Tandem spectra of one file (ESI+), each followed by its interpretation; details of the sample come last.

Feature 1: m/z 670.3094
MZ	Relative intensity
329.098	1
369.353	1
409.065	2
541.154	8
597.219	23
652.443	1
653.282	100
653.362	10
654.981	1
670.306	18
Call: Mass differences fit NH3 to 653.282. Candidate ion formulas, none certain: C32H48NO14+ (score 0.22, explains 80%). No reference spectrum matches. Retention 3.8 min.

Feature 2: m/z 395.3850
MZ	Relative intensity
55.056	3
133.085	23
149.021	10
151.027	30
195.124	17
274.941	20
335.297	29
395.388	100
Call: Best ion formula, uncertain: C26H51O2+. This scan alone may not settle the call. Retention 3.8 min.

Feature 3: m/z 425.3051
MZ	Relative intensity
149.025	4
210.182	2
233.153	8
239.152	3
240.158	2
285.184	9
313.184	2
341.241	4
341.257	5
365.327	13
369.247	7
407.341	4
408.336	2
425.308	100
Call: Best ion formula, uncertain: C28H41O3+. This scan alone may not settle the call. Retention 3.8 min.

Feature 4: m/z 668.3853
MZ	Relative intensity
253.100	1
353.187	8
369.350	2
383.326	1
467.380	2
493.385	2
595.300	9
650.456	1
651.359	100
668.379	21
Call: Mass differences fit NH3 to 651.359. Candidate ion formulas, none certain: C41H51FN3O4+ (score 0.10, explains 95%). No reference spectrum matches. Retention 3.8 min.

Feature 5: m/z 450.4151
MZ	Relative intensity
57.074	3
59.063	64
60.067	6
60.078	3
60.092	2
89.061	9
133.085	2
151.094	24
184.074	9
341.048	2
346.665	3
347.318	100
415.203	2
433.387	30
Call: Best ion formula, uncertain: C25H56NO5+. Retention 3.8 min.

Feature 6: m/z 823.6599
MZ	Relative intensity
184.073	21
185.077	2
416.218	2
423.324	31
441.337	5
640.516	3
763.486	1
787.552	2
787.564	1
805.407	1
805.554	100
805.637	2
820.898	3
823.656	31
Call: Best ion formula, uncertain: C54H88NaO4+. Retention 3.8 min.

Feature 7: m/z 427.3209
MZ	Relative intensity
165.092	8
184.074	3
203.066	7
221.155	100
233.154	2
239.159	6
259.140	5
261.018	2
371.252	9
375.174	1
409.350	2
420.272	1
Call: Best ion formula, uncertain: C28H43O3+. This scan alone may not settle the call. Confidence 0.78. Retention 3.9 min.
Peaks:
221.155 = C14H21O2+
165.092 = C10H13O2+

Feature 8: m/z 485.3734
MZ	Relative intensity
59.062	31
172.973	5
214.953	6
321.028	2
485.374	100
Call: Composition C30H49N2O3+; not identified further. Another ion of the same compound would help confirm this. Retention 3.9 min.

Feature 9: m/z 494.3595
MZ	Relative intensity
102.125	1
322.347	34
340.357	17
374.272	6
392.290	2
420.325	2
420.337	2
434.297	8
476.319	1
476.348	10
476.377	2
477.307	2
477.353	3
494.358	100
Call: Likely the lipid LPE O-20:1 (C25H52NO6P, [M+H]+). Confidence 0.86. Retention 3.9 min.
Peaks:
494.358 = precursor
476.348 = C25H51NO5P+ loss of H2O
420.325 = C22H47NO4P+ loss of C3H6O2
340.357 = C22H46NO+
322.347 = C22H44N+

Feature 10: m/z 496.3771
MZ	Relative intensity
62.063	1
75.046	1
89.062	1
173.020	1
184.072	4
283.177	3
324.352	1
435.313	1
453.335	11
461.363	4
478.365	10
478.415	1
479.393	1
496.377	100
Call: A weak lead: LPC O-17:0, C25H54NO6P, [M+H]+. This scan alone may not settle the call. Confidence 0.51. Retention 3.9 min.
Peaks:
496.377 = precursor
478.365 = C25H53NO5P+ loss of H2O
453.335 = C23H50O6P+ loss of C2H5N

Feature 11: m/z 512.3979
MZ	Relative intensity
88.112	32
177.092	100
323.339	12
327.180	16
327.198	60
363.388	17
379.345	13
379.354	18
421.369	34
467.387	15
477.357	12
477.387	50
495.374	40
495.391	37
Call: Mass differences fit NH3 to 495.374. Fragments with one fitting formula: 88.112 C5H14N+. Formula: undetermined. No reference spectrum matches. Retention 3.9 min.

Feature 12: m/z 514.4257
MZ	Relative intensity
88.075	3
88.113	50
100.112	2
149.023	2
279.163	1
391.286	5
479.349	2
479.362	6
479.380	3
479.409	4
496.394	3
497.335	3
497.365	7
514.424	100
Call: Fragments with one fitting formula: 88.113 C5H14N+, 88.075 C4H10NO+. Candidate ion formulas, none certain: C33H56NO3+ (score 0.47, explains 47%). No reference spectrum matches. Retention 3.9 min.

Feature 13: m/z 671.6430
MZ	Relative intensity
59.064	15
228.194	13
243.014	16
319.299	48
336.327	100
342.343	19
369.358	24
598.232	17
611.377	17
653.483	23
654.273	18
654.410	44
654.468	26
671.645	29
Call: Composition C44H83N2O2+; not identified further. This scan alone may not settle the call. Retention 3.9 min.

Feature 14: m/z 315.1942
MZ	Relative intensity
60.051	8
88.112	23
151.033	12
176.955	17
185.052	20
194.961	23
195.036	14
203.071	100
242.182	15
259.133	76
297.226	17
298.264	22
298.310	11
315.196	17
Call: Best ion formula, uncertain: C20H27O3+. Confidence 0.76. Retention 3.9 min.
Peaks:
315.196 = precursor
259.133 = C16H19O3+ loss of C4H8
203.071 = C12H11O3+

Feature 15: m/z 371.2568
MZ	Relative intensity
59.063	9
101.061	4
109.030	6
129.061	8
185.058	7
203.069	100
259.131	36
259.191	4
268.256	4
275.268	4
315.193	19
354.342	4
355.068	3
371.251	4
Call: Best ion formula, uncertain: C24H35O3+. Another ion of the same compound would help confirm this. Retention 3.9 min.

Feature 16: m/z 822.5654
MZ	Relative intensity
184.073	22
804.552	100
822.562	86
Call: Likely the lipid PC 38:6;O (C46H80NO9P, [M+H]+). Confidence 0.82. Retention 4.0 min.
Peaks:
822.562 = precursor
804.552 = C46H79NO8P+ loss of H2O
184.073 = C5H15NO4P+

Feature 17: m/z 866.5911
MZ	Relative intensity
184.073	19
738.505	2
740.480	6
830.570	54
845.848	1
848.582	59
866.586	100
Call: A weak lead: PC 40:6;O2, C48H84NO10P, [M+H]+. Confidence 0.59. Retention 4.0 min.
Peaks:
866.586 = precursor
848.582 = C48H83NO9P+ loss of H2O
830.570 = C48H81NO8P+ loss of 2 H2O
184.073 = C5H15NO4P+

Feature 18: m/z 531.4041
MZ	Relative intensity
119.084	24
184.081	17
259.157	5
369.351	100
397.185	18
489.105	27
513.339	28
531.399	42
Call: Best ion formula, uncertain: C33H55O5+. Retention 4.0 min.

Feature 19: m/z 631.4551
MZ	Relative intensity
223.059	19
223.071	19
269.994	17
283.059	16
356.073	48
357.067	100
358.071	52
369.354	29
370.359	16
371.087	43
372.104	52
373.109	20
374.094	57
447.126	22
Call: Best ion formula, uncertain: C38H63O7+. Another ion of the same compound would help confirm this. Retention 4.0 min.

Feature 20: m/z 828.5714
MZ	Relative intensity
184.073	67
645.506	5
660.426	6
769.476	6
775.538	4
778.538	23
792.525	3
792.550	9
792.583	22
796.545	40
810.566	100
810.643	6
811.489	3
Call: Mass differences fit H2O to 810.566, CH4O to 796.545. Formula: undetermined. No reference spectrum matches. Retention 4.0 min.

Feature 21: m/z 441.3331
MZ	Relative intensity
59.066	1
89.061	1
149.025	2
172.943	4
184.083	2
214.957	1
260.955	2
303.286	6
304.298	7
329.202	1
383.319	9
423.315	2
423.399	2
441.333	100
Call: Composition C27H46NaO3+; not identified further. Another ion of the same compound would help confirm this. Retention 4.1 min.

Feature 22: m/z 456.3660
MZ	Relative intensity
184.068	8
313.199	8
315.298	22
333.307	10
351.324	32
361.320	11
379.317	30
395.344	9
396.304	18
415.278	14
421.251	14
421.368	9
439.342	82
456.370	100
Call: Composition C26H50NO5+; not identified further. This scan alone may not settle the call. Retention 4.1 min.

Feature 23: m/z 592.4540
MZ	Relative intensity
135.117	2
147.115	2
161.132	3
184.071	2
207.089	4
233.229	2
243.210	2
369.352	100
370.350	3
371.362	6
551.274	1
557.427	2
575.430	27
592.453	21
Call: Best ion formula, uncertain: C35H62NO6+. Confidence 0.65. Retention 4.1 min.
Peaks:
592.453 = precursor
575.430 = C35H59O6+ loss of NH3
369.352 = C27H45+
Possible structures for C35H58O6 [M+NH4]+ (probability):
10% CC(C)CCCC(C)C1CCC2C3CC=C4CC(OC(=O)CCC(=O)OCCOCCO)CCC4(C)C3CCC12C
4% CC(C)CCCC(C)C1CCC2C3CC=C4CC(OC(=O)OCC5CC(O)CC(O)C5O)CCC4(C)C3CCC12C
86% other

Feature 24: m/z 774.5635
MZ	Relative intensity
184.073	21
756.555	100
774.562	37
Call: Likely the lipid PC 34:2;O (C42H80NO9P, [M+H]+). Confidence 0.75. Retention 4.1 min.
Peaks:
774.562 = precursor
756.555 = C42H79NO8P+ loss of H2O
184.073 = C5H15NO4P+

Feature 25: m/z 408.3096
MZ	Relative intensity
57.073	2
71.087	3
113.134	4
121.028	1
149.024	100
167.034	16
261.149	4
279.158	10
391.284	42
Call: Ion C24H42NO4+, likely [M+NH4]+ of C24H38O4; structure open. Class: Benzene and substituted derivatives. Confidence 0.87. Retention 4.1 min.
Peaks:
391.284 = C24H39O4+ loss of NH3
279.158 = C16H23O4+
167.034 = C8H7O4+
149.024 = C8H5O3+
Possible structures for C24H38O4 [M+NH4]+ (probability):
30% Bis(2-ethylhexyl) terephthalate, CCCCC(CC)COC(=O)c1ccc(C(=O)OCC(CC)CCCC)cc1
9% bis(2-ethylhexyl) benzene-1,3-dicarboxylate, CCCCC(CC)COC(=O)c1cccc(C(=O)OCC(CC)CCCC)c1
6% dioctyl benzene-1,4-dicarboxylate, CCCCCCCCOC(=O)c1ccc(C(=O)OCCCCCCCC)cc1
4% bis(6-methylheptyl) benzene-1,3-dicarboxylate, CC(C)CCCCCOC(=O)c1cccc(C(=O)OCCCCCC(C)C)c1
4% dioctyl benzene-1,3-dicarboxylate, CCCCCCCCOC(=O)c1cccc(C(=O)OCCCCCCCC)c1
47% other

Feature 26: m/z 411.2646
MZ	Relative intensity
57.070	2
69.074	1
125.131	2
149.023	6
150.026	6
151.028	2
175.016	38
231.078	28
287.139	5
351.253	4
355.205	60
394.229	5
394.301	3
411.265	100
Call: Best ion formula, uncertain: C23H40O4P+. Confidence 0.57. Retention 4.1 min.
Peaks:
411.265 = precursor
355.205 = C19H32O4P+ loss of C4H8
287.139 = C14H24O4P+
231.078 = C10H16O4P+
175.016 = C6H8O4P+
Possible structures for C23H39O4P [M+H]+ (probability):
15% CCCCOP(=O)(OCCCC)Oc1ccc(C2CCC(CCC)CC2)cc1 (in silico)
85% other

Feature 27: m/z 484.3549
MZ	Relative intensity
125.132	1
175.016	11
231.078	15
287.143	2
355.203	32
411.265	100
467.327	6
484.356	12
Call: Candidate ion formulas, none certain: C27H51NO4P+ (score 0.82, explains 100%); C32H47NNaO+ (score 0.12, explains 100%). Assuming C27H51NO4P+: fragments: 467.327 C27H48O4P+, 411.265 C23H40O4P+, 355.203 C19H32O4P+, 231.078 C10H16O4P+, 175.016 C6H8O4P+. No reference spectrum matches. Retention 4.1 min.

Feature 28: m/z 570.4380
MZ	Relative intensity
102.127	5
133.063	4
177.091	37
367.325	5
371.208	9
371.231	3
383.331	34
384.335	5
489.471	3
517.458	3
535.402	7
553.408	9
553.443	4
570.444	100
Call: Mass differences fit H2O + NH3 to 535.402. Fragments with one fitting formula: 102.127 C6H16N+. Formula: undetermined. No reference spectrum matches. Retention 4.1 min.

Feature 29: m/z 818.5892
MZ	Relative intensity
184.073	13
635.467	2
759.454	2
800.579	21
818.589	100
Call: Ion C44H85NO10P+, likely [M+H]+ of C44H84NO10P; structure open. Class: Glycerophospholipids. This scan alone may not settle the call. Confidence 0.74. Retention 4.2 min.
Peaks:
818.589 = precursor
800.579 = C44H83NO9P+ loss of H2O
635.467 = C34H68O8P+
184.073 = C5H15NO4P+

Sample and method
Organism or sample type: Rattus norvegicus
Run details: time: 52 weeks of diet; material: plasma; feeding state: Fed; treatment: ad libitum feeding; method: reversed phase LC-QTOF; genotype: high capacity runner
Data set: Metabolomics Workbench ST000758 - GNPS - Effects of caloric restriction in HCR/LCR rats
